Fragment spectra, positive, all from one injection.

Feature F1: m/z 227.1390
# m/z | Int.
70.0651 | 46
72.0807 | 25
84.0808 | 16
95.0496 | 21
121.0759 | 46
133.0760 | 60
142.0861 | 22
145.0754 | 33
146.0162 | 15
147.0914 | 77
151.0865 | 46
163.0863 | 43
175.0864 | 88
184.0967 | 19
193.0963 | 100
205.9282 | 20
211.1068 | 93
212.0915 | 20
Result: Ion formula probably C11H19N2O3+. Retention time: 69 s.
Assigned peaks: 70.0651 C4H8N+; 72.0807 C4H10N+; 84.0808 C5H10N+; 95.0496 C6H7O+; 121.0759 C7H9N2+; 133.0760 C8H9N2+; 142.0861 C7H12NO2+; 145.0754 C9H9N2+; 147.0914 C9H11N2+; 151.0865 C8H11N2O+; 163.0863 C9H11N2O+; 175.0864 C10H11N2O+; 184.0967 C9H14NO3+; 193.0963 C10H13N2O2+; 211.1068 C10H15N2O3+

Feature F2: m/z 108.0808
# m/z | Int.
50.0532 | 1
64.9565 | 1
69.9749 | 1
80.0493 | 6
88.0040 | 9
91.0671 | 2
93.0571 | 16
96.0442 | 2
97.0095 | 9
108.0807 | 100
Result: C7H10N+; most likely C7H9N as [M+H]+. No structure assigned. Class: Benzene and substituted derivatives. This scan alone may not settle the call. Retention time: 134 s.
Assigned peaks: 80.0493 C5H6N+; 93.0571 C6H7N+•; 108.0807 C7H10N+ precursor
Ranked candidates for C7H9N [M+H]+: o-Toluidine, Cc1ccccc1N (15%); 4-Methylaniline, Cc1ccc(N)cc1 (12%); none of these (73%)

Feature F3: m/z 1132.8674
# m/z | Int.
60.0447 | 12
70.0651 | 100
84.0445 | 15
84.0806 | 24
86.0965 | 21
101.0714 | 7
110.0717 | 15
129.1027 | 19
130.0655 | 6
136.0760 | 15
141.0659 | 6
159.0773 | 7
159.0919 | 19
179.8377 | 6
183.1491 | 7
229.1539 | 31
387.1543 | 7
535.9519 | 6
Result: Small ions: 159.0919 C10H11N2+, 141.0659 C6H9N2O2+, 136.0760 C8H10NO+, 130.0655 C9H8N+, 129.1027 C6H13N2O+, 101.0714 C4H9N2O+, 86.0965 C5H12N+, 84.0806 C5H10N+, 84.0445 C4H6NO+, 70.0651 C4H8N+, 60.0447 C2H6NO+. Commonly read as 159.0919 (tryptophan immonium), 86.0965 (leucine or isoleucine immonium), 84.0806 (lysine or pipecolate immonium), though other structures fit. No formula scored well. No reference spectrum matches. Retention time: 281 s.

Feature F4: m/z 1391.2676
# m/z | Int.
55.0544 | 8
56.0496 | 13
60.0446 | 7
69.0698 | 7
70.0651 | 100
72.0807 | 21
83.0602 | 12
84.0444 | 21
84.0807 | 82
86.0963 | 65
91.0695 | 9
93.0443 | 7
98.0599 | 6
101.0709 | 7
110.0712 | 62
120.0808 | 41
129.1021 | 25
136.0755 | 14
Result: Small ions: 136.0755 C8H10NO+, 129.1021 C6H13N2O+, 120.0808 C8H10N+, 110.0712 C5H8N3+, 101.0709 C4H9N2O+, 98.0599 C5H8NO+, 93.0443 C5H5N2+, 86.0963 C5H12N+, 84.0807 C5H10N+, 84.0444 C4H6NO+, 83.0602 C4H7N2+, 72.0807 C4H10N+, 70.0651 C4H8N+, 69.0698 C5H9+, 60.0446 C2H6NO+, 56.0496 C3H6N+, 55.0544 C4H7+. Commonly read as 120.0808 (phenylalanine immonium), 110.0712 (histidine immonium), 86.0963 (leucine or isoleucine immonium), though other structures fit. No formula scored well. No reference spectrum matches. Retention time: 283 s.

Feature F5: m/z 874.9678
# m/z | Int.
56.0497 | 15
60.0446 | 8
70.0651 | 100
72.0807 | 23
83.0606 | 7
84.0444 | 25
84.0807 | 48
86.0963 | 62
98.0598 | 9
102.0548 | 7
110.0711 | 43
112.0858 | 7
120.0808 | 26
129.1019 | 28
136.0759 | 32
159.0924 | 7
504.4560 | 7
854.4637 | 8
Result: Small ions: 136.0759 C8H10NO+, 129.1019 C6H13N2O+, 120.0808 C8H10N+, 110.0711 C5H8N3+, 102.0548 C4H8NO2+, 98.0598 C5H8NO+, 86.0963 C5H12N+, 84.0807 C5H10N+, 84.0444 C4H6NO+, 83.0606 C4H7N2+, 72.0807 C4H10N+, 70.0651 C4H8N+, 60.0446 C2H6NO+, 56.0497 C3H6N+. Commonly read as 136.0759 (tyrosine immonium), 120.0808 (phenylalanine immonium), 110.0711 (histidine immonium), though other structures fit. No formula scored well. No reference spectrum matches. Retention time: 289 s.

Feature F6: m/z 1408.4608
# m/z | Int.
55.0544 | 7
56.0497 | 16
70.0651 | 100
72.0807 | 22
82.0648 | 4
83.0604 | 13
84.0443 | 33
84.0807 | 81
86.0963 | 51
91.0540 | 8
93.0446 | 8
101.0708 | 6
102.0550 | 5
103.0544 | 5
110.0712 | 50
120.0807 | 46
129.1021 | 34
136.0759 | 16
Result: Small ions: 136.0759 C8H10NO+, 129.1021 C6H13N2O+, 120.0807 C8H10N+, 110.0712 C5H8N3+, 103.0544 C8H7+, 102.0550 C4H8NO2+, 101.0708 C4H9N2O+, 93.0446 C5H5N2+, 91.0540 C7H7+, 86.0963 C5H12N+, 84.0807 C5H10N+, 84.0443 C4H6NO+, 83.0604 C4H7N2+, 72.0807 C4H10N+, 70.0651 C4H8N+, 56.0497 C3H6N+, 55.0544 C4H7+. Commonly read as 136.0759 (tyrosine immonium), 120.0807 (phenylalanine immonium), 110.0712 (histidine immonium), though other structures fit. No formula scored well. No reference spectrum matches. Retention time: 294 s.

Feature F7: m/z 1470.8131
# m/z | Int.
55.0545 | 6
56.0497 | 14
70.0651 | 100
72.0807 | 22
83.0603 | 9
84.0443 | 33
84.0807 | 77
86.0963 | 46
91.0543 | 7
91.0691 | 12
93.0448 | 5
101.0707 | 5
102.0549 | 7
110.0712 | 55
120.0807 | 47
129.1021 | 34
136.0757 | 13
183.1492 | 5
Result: Small ions: 136.0757 C8H10NO+, 129.1021 C6H13N2O+, 120.0807 C8H10N+, 110.0712 C5H8N3+, 102.0549 C4H8NO2+, 101.0707 C4H9N2O+, 93.0448 C5H5N2+, 91.0543 C7H7+, 86.0963 C5H12N+, 84.0807 C5H10N+, 84.0443 C4H6NO+, 83.0603 C4H7N2+, 72.0807 C4H10N+, 70.0651 C4H8N+, 56.0497 C3H6N+, 55.0545 C4H7+. Commonly read as 120.0807 (phenylalanine immonium), 110.0712 (histidine immonium), 86.0963 (leucine or isoleucine immonium), though other structures fit. No formula scored well. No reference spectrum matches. Retention time: 294 s.

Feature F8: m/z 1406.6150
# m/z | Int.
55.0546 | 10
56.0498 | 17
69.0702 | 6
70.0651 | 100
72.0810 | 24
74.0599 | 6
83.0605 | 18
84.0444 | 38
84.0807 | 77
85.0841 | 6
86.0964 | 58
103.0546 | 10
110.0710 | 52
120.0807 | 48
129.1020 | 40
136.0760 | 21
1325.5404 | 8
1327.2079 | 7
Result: Small ions: 136.0760 C8H10NO+, 129.1020 C6H13N2O+, 120.0807 C8H10N+, 110.0710 C5H8N3+, 103.0546 C8H7+, 86.0964 C5H12N+, 84.0807 C5H10N+, 84.0444 C4H6NO+, 83.0605 C4H7N2+, 74.0599 C3H8NO+, 72.0810 C4H10N+, 70.0651 C4H8N+, 69.0702 C5H9+, 56.0498 C3H6N+, 55.0546 C4H7+. Commonly read as 136.0760 (tyrosine immonium), 120.0807 (phenylalanine immonium), 110.0710 (histidine immonium), though other structures fit. No formula scored well. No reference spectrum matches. Retention time: 295 s.

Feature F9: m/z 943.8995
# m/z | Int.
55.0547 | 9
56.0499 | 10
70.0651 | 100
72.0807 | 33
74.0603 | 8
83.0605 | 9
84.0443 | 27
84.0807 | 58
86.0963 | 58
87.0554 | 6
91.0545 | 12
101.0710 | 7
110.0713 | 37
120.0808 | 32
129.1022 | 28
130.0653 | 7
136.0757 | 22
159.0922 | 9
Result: Small ions: 136.0757 C8H10NO+, 130.0653 C9H8N+, 129.1022 C6H13N2O+, 120.0808 C8H10N+, 110.0713 C5H8N3+, 101.0710 C4H9N2O+, 91.0545 C7H7+, 87.0554 C3H7N2O+, 86.0963 C5H12N+, 84.0807 C5H10N+, 84.0443 C4H6NO+, 83.0605 C4H7N2+, 74.0603 C3H8NO+, 72.0807 C4H10N+, 70.0651 C4H8N+, 56.0499 C3H6N+, 55.0547 C4H7+. Commonly read as 136.0757 (tyrosine immonium), 120.0808 (phenylalanine immonium), 110.0713 (histidine immonium), though other structures fit. No formula scored well. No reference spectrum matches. Retention time: 298 s.

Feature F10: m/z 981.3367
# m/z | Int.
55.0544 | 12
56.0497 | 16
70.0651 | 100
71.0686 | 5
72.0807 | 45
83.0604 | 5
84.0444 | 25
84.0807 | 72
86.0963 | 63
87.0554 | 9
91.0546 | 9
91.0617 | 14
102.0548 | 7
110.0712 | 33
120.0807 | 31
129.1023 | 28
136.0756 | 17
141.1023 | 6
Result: Small ions: 141.1023 C7H13N2O+, 136.0756 C8H10NO+, 129.1023 C6H13N2O+, 120.0807 C8H10N+, 110.0712 C5H8N3+, 102.0548 C4H8NO2+, 91.0546 C7H7+, 87.0554 C3H7N2O+, 86.0963 C5H12N+, 84.0807 C5H10N+, 84.0444 C4H6NO+, 83.0604 C4H7N2+, 72.0807 C4H10N+, 70.0651 C4H8N+, 56.0497 C3H6N+, 55.0544 C4H7+. Commonly read as 136.0756 (tyrosine immonium), 120.0807 (phenylalanine immonium), 110.0712 (histidine immonium), though other structures fit. No formula scored well. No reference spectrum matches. Retention time: 298 s.

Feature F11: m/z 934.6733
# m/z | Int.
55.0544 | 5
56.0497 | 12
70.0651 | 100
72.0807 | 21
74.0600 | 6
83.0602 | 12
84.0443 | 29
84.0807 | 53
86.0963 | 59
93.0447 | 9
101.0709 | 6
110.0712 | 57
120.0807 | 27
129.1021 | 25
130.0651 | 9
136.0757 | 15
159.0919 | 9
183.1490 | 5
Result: Small ions: 159.0919 C10H11N2+, 136.0757 C8H10NO+, 130.0651 C9H8N+, 129.1021 C6H13N2O+, 120.0807 C8H10N+, 110.0712 C5H8N3+, 101.0709 C4H9N2O+, 93.0447 C5H5N2+, 86.0963 C5H12N+, 84.0807 C5H10N+, 84.0443 C4H6NO+, 83.0602 C4H7N2+, 74.0600 C3H8NO+, 72.0807 C4H10N+, 70.0651 C4H8N+, 56.0497 C3H6N+, 55.0544 C4H7+. Commonly read as 120.0807 (phenylalanine immonium), 110.0712 (histidine immonium), 86.0963 (leucine or isoleucine immonium), though other structures fit. No formula scored well. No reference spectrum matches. Retention time: 298 s.

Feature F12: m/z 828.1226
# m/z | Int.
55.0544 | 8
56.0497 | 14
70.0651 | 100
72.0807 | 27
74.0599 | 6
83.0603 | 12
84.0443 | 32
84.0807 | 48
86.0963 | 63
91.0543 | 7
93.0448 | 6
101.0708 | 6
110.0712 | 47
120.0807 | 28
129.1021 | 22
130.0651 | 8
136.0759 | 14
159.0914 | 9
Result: Small ions: 159.0914 C10H11N2+, 136.0759 C8H10NO+, 130.0651 C9H8N+, 129.1021 C6H13N2O+, 120.0807 C8H10N+, 110.0712 C5H8N3+, 101.0708 C4H9N2O+, 93.0448 C5H5N2+, 91.0543 C7H7+, 86.0963 C5H12N+, 84.0807 C5H10N+, 84.0443 C4H6NO+, 83.0603 C4H7N2+, 74.0599 C3H8NO+, 72.0807 C4H10N+, 70.0651 C4H8N+, 56.0497 C3H6N+, 55.0544 C4H7+. Commonly read as 120.0807 (phenylalanine immonium), 110.0712 (histidine immonium), 86.0963 (leucine or isoleucine immonium), though other structures fit. No formula scored well. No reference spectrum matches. Retention time: 299 s.

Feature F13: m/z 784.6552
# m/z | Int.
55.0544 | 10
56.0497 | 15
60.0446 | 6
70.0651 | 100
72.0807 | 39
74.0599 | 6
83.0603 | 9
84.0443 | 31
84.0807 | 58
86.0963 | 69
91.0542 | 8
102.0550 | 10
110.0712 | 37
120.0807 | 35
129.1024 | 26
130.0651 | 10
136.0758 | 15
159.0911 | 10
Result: Small ions: 159.0911 C10H11N2+, 136.0758 C8H10NO+, 130.0651 C9H8N+, 129.1024 C6H13N2O+, 120.0807 C8H10N+, 110.0712 C5H8N3+, 102.0550 C4H8NO2+, 91.0542 C7H7+, 86.0963 C5H12N+, 84.0807 C5H10N+, 84.0443 C4H6NO+, 83.0603 C4H7N2+, 74.0599 C3H8NO+, 72.0807 C4H10N+, 70.0651 C4H8N+, 60.0446 C2H6NO+, 56.0497 C3H6N+, 55.0544 C4H7+. Commonly read as 120.0807 (phenylalanine immonium), 110.0712 (histidine immonium), 86.0963 (leucine or isoleucine immonium), though other structures fit. No formula scored well. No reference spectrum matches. Retention time: 299 s.

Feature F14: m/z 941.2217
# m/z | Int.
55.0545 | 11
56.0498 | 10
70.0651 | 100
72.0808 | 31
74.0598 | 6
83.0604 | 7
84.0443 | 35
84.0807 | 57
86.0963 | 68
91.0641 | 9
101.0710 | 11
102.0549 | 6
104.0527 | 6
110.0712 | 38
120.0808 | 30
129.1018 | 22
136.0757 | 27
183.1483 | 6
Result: Small ions: 136.0757 C8H10NO+, 129.1018 C6H13N2O+, 120.0808 C8H10N+, 110.0712 C5H8N3+, 102.0549 C4H8NO2+, 101.0710 C4H9N2O+, 86.0963 C5H12N+, 84.0807 C5H10N+, 84.0443 C4H6NO+, 83.0604 C4H7N2+, 74.0598 C3H8NO+, 72.0808 C4H10N+, 70.0651 C4H8N+, 56.0498 C3H6N+, 55.0545 C4H7+. Commonly read as 136.0757 (tyrosine immonium), 120.0808 (phenylalanine immonium), 110.0712 (histidine immonium), though other structures fit. No formula scored well. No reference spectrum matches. Retention time: 300 s.

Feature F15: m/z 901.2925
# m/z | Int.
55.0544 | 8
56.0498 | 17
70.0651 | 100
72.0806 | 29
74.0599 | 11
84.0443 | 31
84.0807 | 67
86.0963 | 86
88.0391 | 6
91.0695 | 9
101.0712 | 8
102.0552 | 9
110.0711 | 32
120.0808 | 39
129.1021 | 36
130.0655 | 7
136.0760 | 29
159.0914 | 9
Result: Small ions: 159.0914 C10H11N2+, 136.0760 C8H10NO+, 130.0655 C9H8N+, 129.1021 C6H13N2O+, 120.0808 C8H10N+, 110.0711 C5H8N3+, 102.0552 C4H8NO2+, 101.0712 C4H9N2O+, 88.0391 C3H6NO2+, 86.0963 C5H12N+, 84.0807 C5H10N+, 84.0443 C4H6NO+, 74.0599 C3H8NO+, 72.0806 C4H10N+, 70.0651 C4H8N+, 56.0498 C3H6N+, 55.0544 C4H7+. Commonly read as 136.0760 (tyrosine immonium), 120.0808 (phenylalanine immonium), 110.0711 (histidine immonium), though other structures fit. No formula scored well. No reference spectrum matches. Retention time: 301 s.

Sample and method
Organism or sample type: Mus musculus
Instrument: Q Exactive
Extract: 70% methanol
Genotype: wild type
Material: cecum
Data set: BAAT knockout mouse metabolome
Tags: Mouse, bile acid, BAAT
